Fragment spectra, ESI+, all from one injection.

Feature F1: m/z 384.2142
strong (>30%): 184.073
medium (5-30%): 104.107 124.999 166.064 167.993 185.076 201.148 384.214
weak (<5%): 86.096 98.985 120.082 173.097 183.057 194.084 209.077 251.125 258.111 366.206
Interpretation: Main product ions: 184.073 C5H15NO4P+, 124.999 C2H6O4P+, 104.107 C5H14NO+. Tentatively the lipid LPC 8:0 (C16H34NO7P, [M+H]+). Estimated probability 0.59. RT 269 s.

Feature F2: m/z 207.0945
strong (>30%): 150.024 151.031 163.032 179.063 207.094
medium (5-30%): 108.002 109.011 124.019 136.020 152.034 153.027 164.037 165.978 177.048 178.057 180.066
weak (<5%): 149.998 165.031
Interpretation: Mass differences fit C2H4 to 179.063, C4H8 to 151.031. Tentatively N,N-diethyl-1,3-benzothiazol-2-amine, CCN(CC)c1nc2ccccc2s1 (C11H14N2S, [M+H]+). Likely class: Benzothiazoles. Estimated probability 0.66. RT 273 s.
Ranked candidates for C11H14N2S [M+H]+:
  N,N-diethyl-1,3-benzothiazol-2-amine, CCN(CC)c1nc2ccccc2s1 66%
  none of these 34%

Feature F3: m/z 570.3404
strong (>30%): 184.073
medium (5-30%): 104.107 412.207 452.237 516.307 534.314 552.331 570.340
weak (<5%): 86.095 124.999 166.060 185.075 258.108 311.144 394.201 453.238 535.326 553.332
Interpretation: Fragments: 184.073 C5H15NO4P+, 104.107 C5H14NO+. Tentatively the lipid LPC 18:1;O3 (C26H52NO10P, [M+H]+). Estimated probability 0.92. RT 274 s.

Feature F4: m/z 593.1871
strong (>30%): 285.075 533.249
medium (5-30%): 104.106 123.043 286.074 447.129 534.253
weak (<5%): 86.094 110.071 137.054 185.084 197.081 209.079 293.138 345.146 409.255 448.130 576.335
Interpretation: Fragments: 447.129 C22H23O10+, 285.075 C16H13O5+. Ion C28H33O14+, likely [M+H]+ of C28H32O14; structure open. Estimated probability 0.74. RT 275 s.
Ranked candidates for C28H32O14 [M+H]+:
  Acacetin-7-O-rutinoside, COc1ccc(-c2cc(=O)c3c(O)cc(OC4OC(COC5OC(C)C(O)C(O)C5O)C(O)C(O)C4O)cc3o2)cc1 8%
  Fortunellin, COc1ccc(-c2cc(=O)c3c(O)cc(OC4OC(CO)C(O)C(O)C4OC4OC(C)C(O)C(O)C4O)cc3o2)cc1 4%
  none of these 88%

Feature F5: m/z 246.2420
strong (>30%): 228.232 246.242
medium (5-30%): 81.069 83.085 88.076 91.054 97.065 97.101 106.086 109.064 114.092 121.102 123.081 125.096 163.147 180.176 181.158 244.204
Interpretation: Tentative composition C14H32NO2+. A better scan would help confirm this. Estimated probability 0.83. RT 306 s.
Ranked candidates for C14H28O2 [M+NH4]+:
  Myristic acid, CCCCCCCCCCCCCC(=O)O 14%
  none of these 86%

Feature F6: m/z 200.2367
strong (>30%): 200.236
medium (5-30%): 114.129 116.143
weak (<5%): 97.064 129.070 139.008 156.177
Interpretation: Tentative composition C13H30N+. RT 314 s.

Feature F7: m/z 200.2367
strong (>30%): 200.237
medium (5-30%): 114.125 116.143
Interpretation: Composition C13H30N+; not identified further. Likely class: Organonitrogen compounds. Estimated probability 1.00. RT 315 s.

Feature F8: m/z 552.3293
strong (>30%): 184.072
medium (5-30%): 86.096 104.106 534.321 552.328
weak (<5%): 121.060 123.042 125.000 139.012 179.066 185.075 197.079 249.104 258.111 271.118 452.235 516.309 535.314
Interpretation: Assigned ions: 184.072 C5H15NO4P+, 104.106 C5H14NO+. Tentatively the lipid LPC 18:2;O2 (C26H50NO9P, [M+H]+). Estimated probability 0.87. RT 323 s.

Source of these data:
Source given for the study: food metagenome
Mass spectrometer: maXis
Method: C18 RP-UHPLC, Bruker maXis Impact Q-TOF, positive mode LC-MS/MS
Material: food and beverage
Extract: ethanol
Study: Global Foodomics dataset 3500
